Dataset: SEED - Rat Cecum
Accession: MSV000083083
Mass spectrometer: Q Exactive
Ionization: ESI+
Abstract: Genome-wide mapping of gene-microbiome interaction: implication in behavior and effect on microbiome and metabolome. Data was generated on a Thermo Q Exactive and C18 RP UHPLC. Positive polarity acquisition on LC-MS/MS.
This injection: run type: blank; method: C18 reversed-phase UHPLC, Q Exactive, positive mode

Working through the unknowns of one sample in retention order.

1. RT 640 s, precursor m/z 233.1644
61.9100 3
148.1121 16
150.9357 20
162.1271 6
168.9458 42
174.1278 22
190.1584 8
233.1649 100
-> The ion is C14H21N2O+. A better scan would help confirm this.

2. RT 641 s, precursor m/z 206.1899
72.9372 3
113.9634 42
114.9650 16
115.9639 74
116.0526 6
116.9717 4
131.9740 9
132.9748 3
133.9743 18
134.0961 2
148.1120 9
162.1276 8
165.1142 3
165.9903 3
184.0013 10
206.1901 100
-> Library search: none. No confident formula.

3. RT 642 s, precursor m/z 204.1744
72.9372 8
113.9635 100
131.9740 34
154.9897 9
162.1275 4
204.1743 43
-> Tentative composition C14H22N+. This spectrum alone may not be enough to confirm it. Much of the strong signal is not assigned to this ion.
